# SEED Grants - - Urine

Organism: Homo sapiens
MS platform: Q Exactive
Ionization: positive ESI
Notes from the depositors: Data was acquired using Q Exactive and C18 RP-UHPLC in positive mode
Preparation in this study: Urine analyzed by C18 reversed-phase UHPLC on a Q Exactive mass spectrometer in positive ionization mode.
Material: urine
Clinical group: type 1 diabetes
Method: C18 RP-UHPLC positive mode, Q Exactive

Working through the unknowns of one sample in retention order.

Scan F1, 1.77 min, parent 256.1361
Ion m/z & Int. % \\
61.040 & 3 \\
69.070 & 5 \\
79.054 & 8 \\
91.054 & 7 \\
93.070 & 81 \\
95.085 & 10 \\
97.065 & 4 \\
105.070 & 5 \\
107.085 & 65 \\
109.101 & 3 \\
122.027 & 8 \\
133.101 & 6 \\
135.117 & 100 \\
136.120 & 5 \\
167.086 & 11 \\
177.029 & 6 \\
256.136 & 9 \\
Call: Ion formula probably C13H22NO2S+. (p = 0.78).
Fragment ions: 69.070: C5H9+; 79.054: C6H7+; 91.054: C7H7+; 93.070: C7H9+; 95.085: C7H11+; 105.070: C8H9+; 107.085: C8H11+; 122.027: C3H8NO2S+; 133.101: C10H13+; 135.117: C10H15+; 256.136: C13H22NO2S+ (precursor)

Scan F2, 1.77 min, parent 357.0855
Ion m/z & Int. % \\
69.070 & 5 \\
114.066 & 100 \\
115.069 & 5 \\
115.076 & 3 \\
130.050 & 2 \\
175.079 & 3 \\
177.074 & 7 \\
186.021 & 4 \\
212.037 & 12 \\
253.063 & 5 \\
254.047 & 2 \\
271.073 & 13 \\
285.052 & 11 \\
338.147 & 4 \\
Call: Small ions: 114.066 C4H8N3O+, 69.070 C5H9+.

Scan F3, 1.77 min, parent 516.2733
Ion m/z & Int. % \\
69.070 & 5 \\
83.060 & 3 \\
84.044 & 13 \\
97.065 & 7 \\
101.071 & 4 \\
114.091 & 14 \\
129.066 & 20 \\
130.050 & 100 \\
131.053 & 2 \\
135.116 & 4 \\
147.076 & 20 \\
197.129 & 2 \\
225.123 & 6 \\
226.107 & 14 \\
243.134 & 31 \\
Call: Candidate ion formulas, none certain: C24H42N3O7S+ (score 0.52, explains 97%). The first would be C24H41N3O7S as [M+H]+. If C24H42N3O7S+: peaks explained: 243.134 C11H19N2O4+, 226.107 C11H16NO4+, 225.123 C11H17N2O3+, 147.076 C5H11N2O3+, 130.050 C5H8NO3+, 129.066 C5H9N2O2+, 114.091 C6H12NO+, 97.065 C6H9O+, 84.044 C4H6NO+, 69.070 C5H9+.

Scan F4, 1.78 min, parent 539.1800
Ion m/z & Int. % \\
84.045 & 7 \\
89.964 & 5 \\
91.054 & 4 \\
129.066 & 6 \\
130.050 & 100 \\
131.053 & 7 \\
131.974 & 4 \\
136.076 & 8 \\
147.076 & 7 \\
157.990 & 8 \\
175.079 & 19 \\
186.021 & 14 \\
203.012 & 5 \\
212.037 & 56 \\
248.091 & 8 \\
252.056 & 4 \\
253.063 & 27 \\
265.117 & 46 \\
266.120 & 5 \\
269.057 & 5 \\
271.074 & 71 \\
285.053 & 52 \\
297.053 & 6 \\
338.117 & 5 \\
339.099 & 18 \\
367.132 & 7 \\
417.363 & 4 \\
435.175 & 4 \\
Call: Small ions: 147.076 C5H11N2O3+, 136.076 C8H10NO+, 130.050 C5H8NO3+, 129.066 C5H9N2O2+, 84.045 C4H6NO+.

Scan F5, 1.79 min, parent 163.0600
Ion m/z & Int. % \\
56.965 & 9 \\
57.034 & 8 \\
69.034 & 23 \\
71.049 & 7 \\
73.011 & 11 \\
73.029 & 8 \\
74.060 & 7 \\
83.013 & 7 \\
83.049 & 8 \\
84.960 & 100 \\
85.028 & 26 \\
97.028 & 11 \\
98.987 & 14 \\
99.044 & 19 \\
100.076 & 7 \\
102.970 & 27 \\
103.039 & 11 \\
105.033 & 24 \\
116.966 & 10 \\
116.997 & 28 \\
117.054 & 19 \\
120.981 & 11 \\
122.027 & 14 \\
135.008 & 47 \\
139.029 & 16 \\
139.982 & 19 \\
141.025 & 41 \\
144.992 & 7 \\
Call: Ion formula C6H11O5+; adduct and structure open. Some main peaks are unassigned, so the spectrum may be mixed.

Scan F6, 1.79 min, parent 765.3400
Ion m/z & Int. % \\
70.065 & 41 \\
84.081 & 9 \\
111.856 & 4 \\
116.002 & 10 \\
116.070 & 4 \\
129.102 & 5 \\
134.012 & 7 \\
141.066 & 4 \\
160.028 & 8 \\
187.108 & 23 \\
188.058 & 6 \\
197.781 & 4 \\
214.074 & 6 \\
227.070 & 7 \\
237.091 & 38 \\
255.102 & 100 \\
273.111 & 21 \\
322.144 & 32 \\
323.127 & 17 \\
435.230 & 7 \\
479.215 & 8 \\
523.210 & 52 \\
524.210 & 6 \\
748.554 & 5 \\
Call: Small ions: 129.102 C6H13N2O+, 84.081 C5H10N+, 70.065 C4H8N+. Possible markers: 70.065 (proline immonium).

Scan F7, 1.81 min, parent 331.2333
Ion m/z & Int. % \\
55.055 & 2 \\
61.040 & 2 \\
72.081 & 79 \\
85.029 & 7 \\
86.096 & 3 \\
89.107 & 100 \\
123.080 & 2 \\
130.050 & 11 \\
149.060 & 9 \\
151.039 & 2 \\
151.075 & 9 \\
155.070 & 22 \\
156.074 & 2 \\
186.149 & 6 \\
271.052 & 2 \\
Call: Ion formula probably C15H31N4O4+. This spectrum alone may not be enough to confirm it. (p = 0.69).
Fragment ions: 72.081: C4H10N+; 85.029: C4H5O2+; 89.107: C4H13N2+; 130.050: C5H8NO3+; 149.060: C9H9O2+; 151.075: C9H11O2+; 155.070: C8H11O3+; 186.149: C10H20NO2+

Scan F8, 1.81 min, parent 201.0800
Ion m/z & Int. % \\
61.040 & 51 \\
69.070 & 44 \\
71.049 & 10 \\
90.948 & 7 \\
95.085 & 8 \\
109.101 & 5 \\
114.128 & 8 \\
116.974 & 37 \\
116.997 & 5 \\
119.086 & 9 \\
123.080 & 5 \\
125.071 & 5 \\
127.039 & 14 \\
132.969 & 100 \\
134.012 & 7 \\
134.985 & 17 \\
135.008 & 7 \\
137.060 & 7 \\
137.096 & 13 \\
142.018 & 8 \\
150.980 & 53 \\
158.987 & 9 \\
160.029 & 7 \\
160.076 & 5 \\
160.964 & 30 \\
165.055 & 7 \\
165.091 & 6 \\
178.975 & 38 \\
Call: Small ions: 137.096 C9H13O+, 125.071 C6H9N2O+, 119.086 C9H11+, 95.085 C7H11+, 71.049 C4H7O+, 69.070 C5H9+.

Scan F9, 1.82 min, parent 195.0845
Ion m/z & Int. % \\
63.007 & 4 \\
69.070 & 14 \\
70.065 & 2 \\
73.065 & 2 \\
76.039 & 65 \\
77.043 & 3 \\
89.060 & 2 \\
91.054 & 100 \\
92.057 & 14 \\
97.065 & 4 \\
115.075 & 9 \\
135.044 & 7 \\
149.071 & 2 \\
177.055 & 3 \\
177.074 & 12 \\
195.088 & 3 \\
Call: Ion C8H11N4O2+, likely [M+H]+ of C8H10N4O2; structure open. (p = 0.80).
Fragment ions: 69.070: C5H9+; 76.039: C2H6NO2+; 195.088: C8H11N4O2+ (precursor)

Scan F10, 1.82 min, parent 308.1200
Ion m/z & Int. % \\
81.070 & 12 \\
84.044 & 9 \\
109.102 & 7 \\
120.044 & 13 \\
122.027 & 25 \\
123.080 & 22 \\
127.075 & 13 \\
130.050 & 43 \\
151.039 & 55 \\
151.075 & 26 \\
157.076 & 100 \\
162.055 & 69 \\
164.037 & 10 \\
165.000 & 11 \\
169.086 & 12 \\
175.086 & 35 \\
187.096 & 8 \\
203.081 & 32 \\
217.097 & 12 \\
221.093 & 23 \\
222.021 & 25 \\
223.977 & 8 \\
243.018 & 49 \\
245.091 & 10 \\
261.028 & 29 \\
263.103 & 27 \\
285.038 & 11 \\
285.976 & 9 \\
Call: Small ions: 157.076 C10H9N2+, 130.050 C5H8NO3+, 127.075 C7H11O2+, 84.044 C4H6NO+, 81.070 C6H9+.

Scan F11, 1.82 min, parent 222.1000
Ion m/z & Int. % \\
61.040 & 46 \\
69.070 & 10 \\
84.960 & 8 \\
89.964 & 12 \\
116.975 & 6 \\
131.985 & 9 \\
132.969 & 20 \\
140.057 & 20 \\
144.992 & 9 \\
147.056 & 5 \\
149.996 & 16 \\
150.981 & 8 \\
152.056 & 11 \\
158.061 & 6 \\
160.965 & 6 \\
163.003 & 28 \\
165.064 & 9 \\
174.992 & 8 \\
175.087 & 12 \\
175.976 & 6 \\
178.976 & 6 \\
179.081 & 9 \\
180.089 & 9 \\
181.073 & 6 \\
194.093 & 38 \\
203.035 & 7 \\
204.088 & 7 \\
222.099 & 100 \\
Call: Losses from the precursor: C2H2O to 180.089. Small ions: 69.070 C5H9+.

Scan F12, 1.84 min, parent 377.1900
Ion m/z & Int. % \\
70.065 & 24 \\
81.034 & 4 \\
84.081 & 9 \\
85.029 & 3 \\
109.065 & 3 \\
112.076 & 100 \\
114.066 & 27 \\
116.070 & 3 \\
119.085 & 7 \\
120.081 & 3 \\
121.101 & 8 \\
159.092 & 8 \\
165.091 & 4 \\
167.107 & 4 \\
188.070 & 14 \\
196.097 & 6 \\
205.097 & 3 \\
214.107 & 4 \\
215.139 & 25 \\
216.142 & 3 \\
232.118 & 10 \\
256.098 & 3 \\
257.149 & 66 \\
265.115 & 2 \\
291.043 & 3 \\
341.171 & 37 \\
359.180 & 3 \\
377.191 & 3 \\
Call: Candidate ion formulas, none certain: C16H29N2O8+ (score 0.40, explains 93%). Small ions: 159.092 C10H11N2+, 121.101 C9H13+, 119.085 C9H11+, 114.066 C4H8N3O+, 112.076 C6H10NO+, 84.081 C5H10N+, 70.065 C4H8N+. Possible markers: 70.065 (proline immonium).

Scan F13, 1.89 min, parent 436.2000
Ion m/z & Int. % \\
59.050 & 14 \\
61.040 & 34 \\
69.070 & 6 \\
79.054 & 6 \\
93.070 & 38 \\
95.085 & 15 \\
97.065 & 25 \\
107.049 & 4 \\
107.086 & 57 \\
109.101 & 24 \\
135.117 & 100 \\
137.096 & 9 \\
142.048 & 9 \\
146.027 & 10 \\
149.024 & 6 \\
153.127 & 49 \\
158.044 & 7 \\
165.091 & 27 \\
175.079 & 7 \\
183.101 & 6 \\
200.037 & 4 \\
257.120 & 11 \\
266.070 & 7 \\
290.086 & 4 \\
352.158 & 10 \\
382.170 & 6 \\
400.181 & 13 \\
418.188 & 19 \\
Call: Losses from the precursor: H2O to 418.188. Small ions: 153.127 C10H17O+, 137.096 C9H13O+, 135.117 C10H15+, 109.101 C8H13+, 107.086 C8H11+, 97.065 C6H9O+, 95.085 C7H11+, 93.070 C7H9+, 79.054 C6H7+, 69.070 C5H9+, 59.050 C3H7O+.

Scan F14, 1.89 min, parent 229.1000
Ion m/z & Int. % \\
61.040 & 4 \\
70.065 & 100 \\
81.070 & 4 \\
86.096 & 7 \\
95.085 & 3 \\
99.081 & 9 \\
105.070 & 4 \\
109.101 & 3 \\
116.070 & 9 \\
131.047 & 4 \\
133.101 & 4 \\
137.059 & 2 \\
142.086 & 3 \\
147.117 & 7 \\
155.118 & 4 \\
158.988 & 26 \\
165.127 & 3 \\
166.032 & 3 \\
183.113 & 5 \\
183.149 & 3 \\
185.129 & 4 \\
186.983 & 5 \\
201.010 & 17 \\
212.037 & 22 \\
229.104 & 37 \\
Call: Ion C10H17N2O2S+, likely [M+H]+ of C10H16N2O2S; structure open. A better scan would help confirm this. (p = 0.76).
Fragment ions: 70.065: C4H8N+; 86.096: C5H12N+; 99.081: C6H11O+; 116.070: C5H10NO2+; 133.101: C10H13+; 155.118: C8H15N2O+; 183.113: C9H15N2O2+
Chance of each structure for C10H16N2O2S [M+H]+: cyclo(methionylpropyl), CSCCC1NC(=O)C2CCCN2C1=O 25%; something else 75%

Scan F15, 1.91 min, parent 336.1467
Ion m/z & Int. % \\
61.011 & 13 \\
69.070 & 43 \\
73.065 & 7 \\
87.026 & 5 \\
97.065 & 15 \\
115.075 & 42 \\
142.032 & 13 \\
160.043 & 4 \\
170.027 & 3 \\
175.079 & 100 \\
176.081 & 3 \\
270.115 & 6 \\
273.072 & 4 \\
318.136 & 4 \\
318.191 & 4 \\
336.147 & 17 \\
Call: Candidate ion formulas, none certain: C14H26NO6S+ (score 0.90, explains 86%). The first would be C14H25NO6S as [M+H]+. If C14H26NO6S+: fragments: 318.136 C14H24NO5S+, 270.115 C13H20NO3S+, 175.079 C8H15O2S+, 142.032 C6H8NOS+, 115.075 C6H11O2+, 97.065 C6H9O+, 87.026 C4H7S+, 73.065 C4H9O+, 69.070 C5H9+, 61.011 C2H5S+.

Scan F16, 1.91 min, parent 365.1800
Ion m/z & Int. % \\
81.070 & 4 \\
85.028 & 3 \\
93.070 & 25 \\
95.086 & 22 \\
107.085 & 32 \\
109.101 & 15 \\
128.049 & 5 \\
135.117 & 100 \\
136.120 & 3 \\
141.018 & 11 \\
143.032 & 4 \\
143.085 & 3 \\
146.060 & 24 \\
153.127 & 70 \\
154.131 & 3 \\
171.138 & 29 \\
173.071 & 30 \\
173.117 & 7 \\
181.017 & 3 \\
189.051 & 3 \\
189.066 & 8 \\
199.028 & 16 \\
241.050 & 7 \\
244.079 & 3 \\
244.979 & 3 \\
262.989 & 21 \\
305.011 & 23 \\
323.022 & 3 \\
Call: Ion C16H29O9+, likely [M+H]+ of C16H28O9; structure open. (p = 0.83).
Fragment ions: 93.070: C7H9+; 95.086: C7H11+; 107.085: C8H11+; 109.101: C8H13+; 135.117: C10H15+; 141.018: C6H5O4+; 153.127: C10H17O+; 171.138: C10H19O2+; 173.117: C9H17O3+

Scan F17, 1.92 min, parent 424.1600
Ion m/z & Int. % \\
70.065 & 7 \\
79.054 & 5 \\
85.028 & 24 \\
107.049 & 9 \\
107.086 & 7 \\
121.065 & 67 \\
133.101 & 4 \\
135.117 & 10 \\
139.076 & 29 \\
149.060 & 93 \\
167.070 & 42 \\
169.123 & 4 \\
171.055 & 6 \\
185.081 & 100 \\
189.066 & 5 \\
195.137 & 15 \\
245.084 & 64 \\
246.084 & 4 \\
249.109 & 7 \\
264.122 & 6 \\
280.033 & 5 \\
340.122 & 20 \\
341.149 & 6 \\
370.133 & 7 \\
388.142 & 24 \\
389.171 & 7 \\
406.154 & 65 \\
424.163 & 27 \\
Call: Small ions: 135.117 C10H15+, 107.086 C8H11+, 107.049 C7H7O+, 85.028 C4H5O2+, 79.054 C6H7+, 70.065 C4H8N+.

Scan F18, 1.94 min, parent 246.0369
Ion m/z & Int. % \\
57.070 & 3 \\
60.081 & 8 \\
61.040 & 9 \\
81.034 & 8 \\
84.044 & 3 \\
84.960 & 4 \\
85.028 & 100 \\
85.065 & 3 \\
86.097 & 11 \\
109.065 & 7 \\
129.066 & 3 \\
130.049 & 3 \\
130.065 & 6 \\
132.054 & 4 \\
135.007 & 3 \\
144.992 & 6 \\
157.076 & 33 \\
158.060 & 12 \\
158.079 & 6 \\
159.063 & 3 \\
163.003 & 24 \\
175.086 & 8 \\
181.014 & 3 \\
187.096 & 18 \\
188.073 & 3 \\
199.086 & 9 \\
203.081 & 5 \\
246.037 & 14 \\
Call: Likely calcium adduct ion: CaC4H13N3O5Na+. (p = 0.50)

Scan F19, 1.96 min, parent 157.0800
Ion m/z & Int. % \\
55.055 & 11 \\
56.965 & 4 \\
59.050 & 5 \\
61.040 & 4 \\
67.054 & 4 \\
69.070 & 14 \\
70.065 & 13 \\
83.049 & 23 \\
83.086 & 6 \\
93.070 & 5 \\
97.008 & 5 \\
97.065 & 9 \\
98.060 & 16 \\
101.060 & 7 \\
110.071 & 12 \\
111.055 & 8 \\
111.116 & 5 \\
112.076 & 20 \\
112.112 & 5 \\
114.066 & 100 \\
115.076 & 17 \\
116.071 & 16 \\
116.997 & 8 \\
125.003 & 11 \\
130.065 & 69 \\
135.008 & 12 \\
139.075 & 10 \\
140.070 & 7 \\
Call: Small ions: 83.086 C6H11+, 70.065 C4H8N+, 69.070 C5H9+, 55.055 C4H7+.
